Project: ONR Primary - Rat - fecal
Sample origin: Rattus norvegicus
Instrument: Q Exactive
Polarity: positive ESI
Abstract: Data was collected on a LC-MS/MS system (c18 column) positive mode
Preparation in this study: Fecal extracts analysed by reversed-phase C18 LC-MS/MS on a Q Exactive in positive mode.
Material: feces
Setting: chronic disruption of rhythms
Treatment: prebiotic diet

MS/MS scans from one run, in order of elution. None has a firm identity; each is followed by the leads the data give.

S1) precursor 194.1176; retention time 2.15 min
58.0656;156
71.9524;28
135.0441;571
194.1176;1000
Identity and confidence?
Losses from the precursor: C3H9N to 135.0441. Fragment formulas: 135.0441 C8H7O2+, 58.0656 C3H8N+. [M]+ of C11H16NO2; a weak lead is (4-carboxyphenyl)methyl-trimethylazanium, C[N+](C)(C)Cc1ccc(C(=O)O)cc1 or something close to it.
Ranked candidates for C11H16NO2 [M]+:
(4-carboxyphenyl)methyl-trimethylazanium, C[N+](C)(C)Cc1ccc(C(=O)O)cc1 (0.48)
(3-carboxyphenyl)methyl-trimethylazanium, C[N+](C)(C)Cc1cccc(C(=O)O)c1 (0.06)
other (0.46)

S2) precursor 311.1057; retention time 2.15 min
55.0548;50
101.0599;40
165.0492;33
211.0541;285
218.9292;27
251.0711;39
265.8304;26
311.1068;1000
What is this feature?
Losses from the precursor: C6H10O4 to 165.0492. Low-mass fragments fit 101.0599 C5H9O2+, 55.0548 C4H7+. Tentative formulas, best first: C22H15O2+ (score 0.23, explains 58%); C14H19N2O4S+ (score 0.22, explains 58%).

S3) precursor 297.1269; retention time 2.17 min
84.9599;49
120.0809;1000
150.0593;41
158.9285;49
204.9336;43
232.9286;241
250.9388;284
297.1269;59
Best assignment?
Likely H-Phe-Met-OH, CSCCC(NC(=O)C(N)Cc1ccccc1)C(=O)O or a close isomer (C14H20N2O3S, [M+H]+). Likely class: Carboxylic acids and derivatives.
Ranked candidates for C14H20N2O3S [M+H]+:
H-Phe-Met-OH, CSCCC(NC(=O)C(N)Cc1ccccc1)C(=O)O (0.74)
other (0.26)

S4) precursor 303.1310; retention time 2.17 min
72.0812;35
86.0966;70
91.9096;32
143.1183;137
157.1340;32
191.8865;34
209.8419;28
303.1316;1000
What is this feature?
Likely Tyrosyl-Valine, CC(C)C(NC(=O)C(N)Cc1ccc(O)cc1)C(=O)O or a close isomer (C14H20N2O4, [M+Na]+). Likely class: Carboxylic acids and derivatives. Another ion of the same compound would help confirm this.

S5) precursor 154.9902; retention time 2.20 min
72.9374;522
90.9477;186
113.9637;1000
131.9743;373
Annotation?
Likely inorganic or metal-containing ion.

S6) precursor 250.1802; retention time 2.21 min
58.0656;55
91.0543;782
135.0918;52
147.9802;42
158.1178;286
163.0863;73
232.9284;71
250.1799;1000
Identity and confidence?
Likely formula C15H24NO2 ([M]+, ion C15H24NO2+). Likely class: Benzene and substituted derivatives.
Ranked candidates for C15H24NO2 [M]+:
C[N+](C)(CCCCCC(=O)O)Cc1ccccc1 (in silico) (0.23)
other (0.77)

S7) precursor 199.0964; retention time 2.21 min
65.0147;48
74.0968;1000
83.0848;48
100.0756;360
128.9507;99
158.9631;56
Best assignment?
Tentative composition C10H15O4+. This spectrum alone may not be enough to confirm it. Much of the strong signal is not assigned to this ion.

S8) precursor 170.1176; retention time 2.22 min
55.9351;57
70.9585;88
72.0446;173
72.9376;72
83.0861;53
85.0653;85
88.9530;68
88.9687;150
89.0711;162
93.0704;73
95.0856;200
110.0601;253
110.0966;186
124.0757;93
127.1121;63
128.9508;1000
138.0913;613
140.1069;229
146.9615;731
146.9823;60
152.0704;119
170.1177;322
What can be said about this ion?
Losses from the precursor: CH2O to 140.1069, CH4O to 138.0913, C2H4O2 to 110.0966, C2H5NO2 to 95.0856. Assigned ions: 140.1069 C8H14NO+, 138.0913 C8H12NO+, 110.0601 C6H8NO+. Likely formula C9H15NO2 ([M+H]+, ion C9H16NO2+).

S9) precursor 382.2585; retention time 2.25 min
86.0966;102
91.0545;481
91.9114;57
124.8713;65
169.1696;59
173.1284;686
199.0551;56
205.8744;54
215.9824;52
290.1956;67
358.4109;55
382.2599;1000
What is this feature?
Tentative composition C21H36NO5+. This scan alone may not settle the call.

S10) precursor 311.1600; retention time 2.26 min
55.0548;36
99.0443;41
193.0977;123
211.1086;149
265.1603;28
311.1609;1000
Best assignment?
Fragments: 211.1086 C10H15N2O3+, 193.0977 C10H13N2O2+, 99.0443 C5H7O2+, 55.0548 C4H7+. Likely formula C15H22N2O5 ([M+H]+, ion C15H23N2O5+).

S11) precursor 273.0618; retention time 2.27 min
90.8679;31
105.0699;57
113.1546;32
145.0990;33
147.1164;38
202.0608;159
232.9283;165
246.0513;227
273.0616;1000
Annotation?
Losses from the precursor: HCN to 246.0513. Tentative composition C12H9N4O4+. This scan alone may not settle the call.
Ranked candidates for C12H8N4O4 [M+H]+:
5-methyl-[1,3]benzodioxolo[5,6-g]pteridine-7,9-dione, Cn1c2nc(=O)[nH]c(=O)c-2nc2cc3c(cc21)OCO3 (0.10)
other (0.90)

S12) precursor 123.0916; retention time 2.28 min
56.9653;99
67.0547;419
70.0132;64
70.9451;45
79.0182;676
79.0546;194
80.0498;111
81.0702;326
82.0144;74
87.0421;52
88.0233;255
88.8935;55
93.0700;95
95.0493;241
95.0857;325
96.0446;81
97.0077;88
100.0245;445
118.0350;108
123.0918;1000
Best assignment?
Tentative composition C7H11N2+. This scan alone may not settle the call.

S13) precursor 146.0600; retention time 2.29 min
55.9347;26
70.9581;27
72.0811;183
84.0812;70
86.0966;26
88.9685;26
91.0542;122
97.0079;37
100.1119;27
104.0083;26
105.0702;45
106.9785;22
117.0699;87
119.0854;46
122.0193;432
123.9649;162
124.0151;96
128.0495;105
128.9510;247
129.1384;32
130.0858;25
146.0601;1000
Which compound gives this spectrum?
Losses from the precursor: H2O to 128.0495. Main product ions: 128.0495 C9H6N+, 91.0542 C7H7+. Tentative composition C9H8NO+.

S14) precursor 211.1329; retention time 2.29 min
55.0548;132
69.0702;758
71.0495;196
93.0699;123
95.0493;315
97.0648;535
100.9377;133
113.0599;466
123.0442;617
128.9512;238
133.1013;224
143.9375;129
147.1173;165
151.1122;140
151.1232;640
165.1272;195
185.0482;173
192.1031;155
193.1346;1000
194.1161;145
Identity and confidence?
Losses from the precursor: CH2O2 to 165.1272, C2H4O2 to 151.1122, CH2O2 + H2O to 147.1173. Composition C12H19O3+; not identified further. This scan alone may not settle the call.

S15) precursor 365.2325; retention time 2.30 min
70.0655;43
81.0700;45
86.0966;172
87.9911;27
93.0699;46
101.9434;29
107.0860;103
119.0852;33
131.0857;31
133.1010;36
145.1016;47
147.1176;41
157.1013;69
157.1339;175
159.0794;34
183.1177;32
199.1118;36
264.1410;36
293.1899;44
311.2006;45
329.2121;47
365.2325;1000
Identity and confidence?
Losses from the precursor: 2 H2O to 329.2121, 3 H2O to 311.2006. Low-mass fragments fit 157.1339 C8H17N2O+, 157.1013 C12H13+, 145.1016 C11H13+, 107.0860 C8H11+, 93.0699 C7H9+, 86.0966 C5H12N+, 81.0700 C6H9+, 70.0655 C4H8N+. Commonly read as 86.0966 (leucine or isoleucine immonium), 70.0655 (proline immonium), though other structures fit.

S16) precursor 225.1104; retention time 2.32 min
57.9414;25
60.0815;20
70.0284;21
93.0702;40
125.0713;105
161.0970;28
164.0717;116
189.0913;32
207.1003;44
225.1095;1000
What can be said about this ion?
Losses from the precursor: H2O to 207.1003.

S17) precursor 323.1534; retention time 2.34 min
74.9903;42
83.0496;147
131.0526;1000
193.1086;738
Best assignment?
Low-mass fragments fit 83.0496 C5H7O+. Tentative formulas, best first: C15H23N4O2S+ (score 0.36, explains 86%).

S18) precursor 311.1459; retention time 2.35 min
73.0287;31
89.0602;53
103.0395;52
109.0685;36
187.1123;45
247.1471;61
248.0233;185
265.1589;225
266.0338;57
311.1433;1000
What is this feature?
Low-mass fragments fit 103.0395 C4H7O3+, 89.0602 C4H9O2+, 73.0287 C3H5O2+. Commonly read as 89.0602 (polyethylene glycol unit), though other structures fit.

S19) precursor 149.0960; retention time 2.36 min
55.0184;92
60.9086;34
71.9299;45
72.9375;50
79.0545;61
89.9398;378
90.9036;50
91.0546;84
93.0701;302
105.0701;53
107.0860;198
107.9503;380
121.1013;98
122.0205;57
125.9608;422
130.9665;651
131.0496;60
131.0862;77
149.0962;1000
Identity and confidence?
Losses from the precursor: H2O to 131.0862, CO to 121.1013, C2H2O to 107.0860. Composition C10H13O+; not identified further.

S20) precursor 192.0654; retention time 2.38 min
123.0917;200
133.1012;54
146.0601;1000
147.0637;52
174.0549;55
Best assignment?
Losses from the precursor: CH2O2 to 146.0601. [M+H]+ of C10H9NO3, probably (2-oxo-2,3-dihydro-1H-indol-3-yl)acetic acid, O=C(O)CC1C(O)=Nc2ccccc21. Likely class: Indoles and derivatives.
Ranked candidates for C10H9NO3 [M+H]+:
(2-oxo-2,3-dihydro-1H-indol-3-yl)acetic acid, O=C(O)CC1C(O)=Nc2ccccc21 (0.75)
4-hydroxy-1,2-dihydroquinoline-2-carboxylic acid, O=C(O)C1C=C(O)c2ccccc2N1 (0.03)
other (0.22)

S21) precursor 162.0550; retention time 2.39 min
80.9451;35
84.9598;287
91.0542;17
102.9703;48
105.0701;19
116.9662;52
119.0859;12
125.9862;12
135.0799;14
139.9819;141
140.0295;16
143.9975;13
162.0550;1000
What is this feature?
Likely magnesium adduct ion: MgC3H12N3OS+.

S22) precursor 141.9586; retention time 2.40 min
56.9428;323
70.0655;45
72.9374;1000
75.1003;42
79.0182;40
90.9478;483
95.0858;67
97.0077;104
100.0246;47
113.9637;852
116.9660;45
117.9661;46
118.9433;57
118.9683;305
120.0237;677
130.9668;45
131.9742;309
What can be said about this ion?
Likely inorganic or metal-containing ion.
